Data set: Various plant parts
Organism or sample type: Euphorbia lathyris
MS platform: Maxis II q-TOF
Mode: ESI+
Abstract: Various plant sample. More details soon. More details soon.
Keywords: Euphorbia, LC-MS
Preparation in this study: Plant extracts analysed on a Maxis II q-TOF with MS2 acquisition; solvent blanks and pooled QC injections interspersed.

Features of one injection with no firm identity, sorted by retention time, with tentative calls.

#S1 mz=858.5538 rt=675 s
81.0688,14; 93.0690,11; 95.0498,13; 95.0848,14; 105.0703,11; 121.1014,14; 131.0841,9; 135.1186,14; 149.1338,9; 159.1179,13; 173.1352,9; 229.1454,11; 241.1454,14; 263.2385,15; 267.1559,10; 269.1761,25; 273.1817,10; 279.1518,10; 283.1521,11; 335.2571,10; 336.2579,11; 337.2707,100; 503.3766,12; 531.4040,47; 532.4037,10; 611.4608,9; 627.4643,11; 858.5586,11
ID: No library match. No confident formula. By mass alone: 131.0841 C10H11+, 105.0703 C8H9+, 95.0848 C7H11+, 93.0690 C7H9+, 81.0688 C6H9+.

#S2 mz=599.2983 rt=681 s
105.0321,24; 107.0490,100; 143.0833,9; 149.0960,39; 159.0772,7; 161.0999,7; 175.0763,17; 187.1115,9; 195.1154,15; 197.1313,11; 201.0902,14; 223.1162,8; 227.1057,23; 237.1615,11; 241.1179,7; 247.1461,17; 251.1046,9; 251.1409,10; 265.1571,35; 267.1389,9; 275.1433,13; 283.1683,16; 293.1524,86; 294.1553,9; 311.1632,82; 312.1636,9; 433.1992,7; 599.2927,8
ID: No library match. No confident formula. By mass alone: 149.0960 C10H13O+, 107.0490 C7H7O+.

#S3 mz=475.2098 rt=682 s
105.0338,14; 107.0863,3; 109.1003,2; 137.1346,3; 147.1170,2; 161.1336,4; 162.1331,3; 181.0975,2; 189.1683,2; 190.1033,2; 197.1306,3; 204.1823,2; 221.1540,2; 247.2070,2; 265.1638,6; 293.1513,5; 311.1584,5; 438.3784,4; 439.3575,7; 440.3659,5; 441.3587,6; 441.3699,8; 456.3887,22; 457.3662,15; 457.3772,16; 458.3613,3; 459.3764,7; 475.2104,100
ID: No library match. No confident formula. By mass alone: 147.1170 C11H15+, 109.1003 C8H13+.

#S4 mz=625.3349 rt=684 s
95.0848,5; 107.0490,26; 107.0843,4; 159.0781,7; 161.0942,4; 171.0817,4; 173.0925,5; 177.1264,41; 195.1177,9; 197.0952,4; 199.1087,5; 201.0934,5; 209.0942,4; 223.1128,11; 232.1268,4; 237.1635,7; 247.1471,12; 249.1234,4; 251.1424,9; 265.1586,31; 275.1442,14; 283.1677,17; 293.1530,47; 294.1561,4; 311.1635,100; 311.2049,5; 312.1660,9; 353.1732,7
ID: Ion C36H49O9+, likely [M+H]+ of C36H48O9; structure open.
Assigned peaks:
  353.1732 C22H25O4+
  311.2049 C14H31O7+
  311.1635 C20H23O3+
  293.1530 C20H21O2+
  283.1677 C19H23O2+
  265.1586 C19H21O+
  251.1424 C18H19O+
  247.1471 C19H19+
  237.1635 C18H21+
  209.0942 C15H13O+
  177.1264 C12H17O+
  161.0942 C11H13O+
  107.0843 C8H11+
  107.0490 C7H7O+
  95.0848 C7H11+

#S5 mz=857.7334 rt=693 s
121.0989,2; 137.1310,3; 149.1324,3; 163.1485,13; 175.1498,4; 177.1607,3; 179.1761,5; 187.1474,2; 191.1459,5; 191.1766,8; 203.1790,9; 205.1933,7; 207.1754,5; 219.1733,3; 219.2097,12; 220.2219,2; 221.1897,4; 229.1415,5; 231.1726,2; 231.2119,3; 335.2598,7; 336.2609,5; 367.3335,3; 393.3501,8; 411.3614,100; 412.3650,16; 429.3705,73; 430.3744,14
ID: Best ion formula, uncertain: C58H97O4+. Another ion of the same compound would help confirm this.
Assigned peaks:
  429.3705 C29H49O2+
  411.3614 C29H47O+
  393.3501 C29H45+
  229.1415 C12H21O4+
  221.1897 C15H25O+
  219.2097 C16H27+
  205.1933 C15H25+
  203.1790 C15H23+

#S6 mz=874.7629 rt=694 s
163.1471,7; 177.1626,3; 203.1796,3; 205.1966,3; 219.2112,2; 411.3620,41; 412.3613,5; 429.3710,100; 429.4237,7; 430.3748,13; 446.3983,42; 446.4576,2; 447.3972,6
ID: Best ion formula, uncertain: C58H100NO4+. Another ion of the same compound would help confirm this.
Assigned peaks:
  447.3972 C33H51+
  446.3983 C29H52NO2+
  429.3710 C29H49O2+
  411.3620 C29H47O+
  163.1471 C12H19+

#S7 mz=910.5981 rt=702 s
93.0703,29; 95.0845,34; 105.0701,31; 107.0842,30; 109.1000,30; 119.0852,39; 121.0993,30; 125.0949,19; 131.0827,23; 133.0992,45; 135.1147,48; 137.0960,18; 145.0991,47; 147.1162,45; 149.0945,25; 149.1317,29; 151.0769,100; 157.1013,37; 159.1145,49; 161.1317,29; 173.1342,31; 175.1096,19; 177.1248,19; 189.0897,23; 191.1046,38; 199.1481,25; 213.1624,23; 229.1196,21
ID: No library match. No confident formula. By mass alone: 157.1013 C12H13+, 147.1162 C11H15+, 137.0960 C9H13O+, 119.0852 C9H11+, 109.1000 C8H13+, 107.0842 C8H11+, 105.0701 C8H9+, 95.0845 C7H11+, 93.0703 C7H9+.

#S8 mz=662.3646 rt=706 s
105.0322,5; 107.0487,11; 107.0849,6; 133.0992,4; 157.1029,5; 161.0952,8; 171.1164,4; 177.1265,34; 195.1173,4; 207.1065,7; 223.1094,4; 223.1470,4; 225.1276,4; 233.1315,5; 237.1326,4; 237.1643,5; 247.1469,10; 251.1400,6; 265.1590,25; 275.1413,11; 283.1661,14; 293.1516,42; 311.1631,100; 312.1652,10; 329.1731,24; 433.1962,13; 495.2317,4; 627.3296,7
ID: Best ion formula, uncertain: C37H53NNaO8+. Another ion of the same compound would help confirm this.
Assigned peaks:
  329.1731 C20H25O4+
  311.1631 C20H23O3+
  293.1516 C20H21O2+
  275.1413 C20H19O+
  247.1469 C19H19+
  237.1326 C10H21O6+
  233.1315 C18H17+
  225.1276 C16H17O+
  177.1265 C12H17O+
  161.0952 C11H13O+
  107.0849 C8H11+
  107.0487 C7H7O+
  105.0322 C7H5O+

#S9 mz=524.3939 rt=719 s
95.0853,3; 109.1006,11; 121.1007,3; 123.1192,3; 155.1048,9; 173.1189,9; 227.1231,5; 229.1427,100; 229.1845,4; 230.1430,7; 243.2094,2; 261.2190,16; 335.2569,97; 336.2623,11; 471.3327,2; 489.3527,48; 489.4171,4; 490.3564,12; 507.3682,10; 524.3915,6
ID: Best ion formula, uncertain: C30H54NO6+.
Assigned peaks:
  524.3915 C30H54NO6+ (precursor)
  507.3682 C30H51O6+ loss of NH3
  489.3527 C30H49O5+ loss of H2O + NH3
  335.2569 C21H35O3+
  261.2190 C18H29O+
  229.1427 C12H21O4+
  155.1048 C9H15O2+
  109.1006 C8H13+

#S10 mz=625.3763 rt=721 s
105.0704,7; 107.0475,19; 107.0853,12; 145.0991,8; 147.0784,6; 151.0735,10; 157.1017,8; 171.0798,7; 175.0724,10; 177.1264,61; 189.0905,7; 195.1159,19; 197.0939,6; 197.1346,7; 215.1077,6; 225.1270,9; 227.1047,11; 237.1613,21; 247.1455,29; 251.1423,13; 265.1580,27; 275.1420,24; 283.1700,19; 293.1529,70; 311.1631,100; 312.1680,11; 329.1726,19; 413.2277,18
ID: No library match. No confident formula. By mass alone: 107.0853 C8H11+.

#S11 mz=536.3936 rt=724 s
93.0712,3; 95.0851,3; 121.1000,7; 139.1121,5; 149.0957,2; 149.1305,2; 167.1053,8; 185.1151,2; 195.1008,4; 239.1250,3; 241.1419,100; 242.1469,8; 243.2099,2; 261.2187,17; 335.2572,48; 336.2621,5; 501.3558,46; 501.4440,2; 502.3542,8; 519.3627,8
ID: Best ion formula, uncertain: C31H54NO6+.
Assigned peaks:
  519.3627 C31H51O6+ loss of NH3
  501.3558 C31H49O5+ loss of H2O + NH3
  335.2572 C21H35O3+
  261.2187 C18H29O+
  241.1419 C13H21O4+
  195.1008 C11H15O3+
  167.1053 C10H15O2+

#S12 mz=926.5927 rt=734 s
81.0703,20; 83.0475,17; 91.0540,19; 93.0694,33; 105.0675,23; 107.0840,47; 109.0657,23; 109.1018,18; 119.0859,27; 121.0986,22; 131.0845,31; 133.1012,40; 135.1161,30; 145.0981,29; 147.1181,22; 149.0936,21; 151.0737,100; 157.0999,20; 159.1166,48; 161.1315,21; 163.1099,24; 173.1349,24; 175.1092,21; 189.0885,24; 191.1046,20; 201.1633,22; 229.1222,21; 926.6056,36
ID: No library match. No confident formula. By mass alone: 159.1166 C12H15+, 157.0999 C12H13+, 135.1161 C10H15+, 131.0845 C10H11+, 119.0859 C9H11+, 93.0694 C7H9+, 91.0540 C7H7+, 81.0703 C6H9+.

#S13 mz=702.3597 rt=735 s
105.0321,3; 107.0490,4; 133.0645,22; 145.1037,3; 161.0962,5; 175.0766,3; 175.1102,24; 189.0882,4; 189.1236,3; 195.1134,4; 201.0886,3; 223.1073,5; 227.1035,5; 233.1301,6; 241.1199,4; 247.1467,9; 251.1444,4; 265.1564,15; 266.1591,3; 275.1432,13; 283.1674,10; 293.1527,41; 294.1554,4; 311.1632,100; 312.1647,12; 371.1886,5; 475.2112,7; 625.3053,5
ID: Best ion formula, uncertain: C41H52NO9+.
Assigned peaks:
  475.2112 C29H31O6+
  311.1632 C20H23O3+
  293.1527 C20H21O2+
  283.1674 C19H23O2+
  275.1432 C20H19O+
  265.1564 C19H21O+
  247.1467 C19H19+
  233.1301 C18H17+
  175.1102 C12H15O+
  161.0962 C11H13O+
  133.0645 C9H9O+
  107.0490 C7H7O+

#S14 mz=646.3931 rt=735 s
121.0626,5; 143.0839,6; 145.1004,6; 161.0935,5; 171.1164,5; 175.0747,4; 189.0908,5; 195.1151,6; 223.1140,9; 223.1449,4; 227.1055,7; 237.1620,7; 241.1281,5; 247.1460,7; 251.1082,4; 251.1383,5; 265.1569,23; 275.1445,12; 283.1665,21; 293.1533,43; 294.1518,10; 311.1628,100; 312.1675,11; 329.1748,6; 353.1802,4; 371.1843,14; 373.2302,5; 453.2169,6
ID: Best ion formula, uncertain: C36H56NO9+.
Possible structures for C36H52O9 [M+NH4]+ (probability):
  Sapinsignoid B, CCCCCCCCC(O)C=CC=CC(=O)OC12CC(C)C3(O)C(C=C(CO)CC4(O)C(=O)C(C)=CC43)C1C2(C)COC(C)=O, p=0.10
  other, p=0.90
Assigned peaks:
  371.1843 C22H27O5+
  353.1802 C15H29O9+
  311.1628 C20H23O3+
  294.1518 C12H24NO7+
  293.1533 C20H21O2+
  283.1665 C19H23O2+
  265.1569 C19H21O+
  247.1460 C19H19+
  241.1281 C9H21O7+
  237.1620 C18H21+
  227.1055 C15H15O2+
  195.1151 C15H15+
  189.0908 C12H13O2+
  175.0747 C11H11O2+
  171.1164 C13H15+
  145.1004 C11H13+
  143.0839 C11H11+

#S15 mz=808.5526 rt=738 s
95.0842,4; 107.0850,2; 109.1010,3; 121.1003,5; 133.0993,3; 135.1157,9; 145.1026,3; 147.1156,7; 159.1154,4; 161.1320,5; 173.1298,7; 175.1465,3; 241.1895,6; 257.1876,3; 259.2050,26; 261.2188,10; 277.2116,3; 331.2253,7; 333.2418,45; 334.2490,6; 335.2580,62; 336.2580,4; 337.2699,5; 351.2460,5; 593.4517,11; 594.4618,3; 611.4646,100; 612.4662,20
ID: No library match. No confident formula. By mass alone: 147.1156 C11H15+, 135.1157 C10H15+.
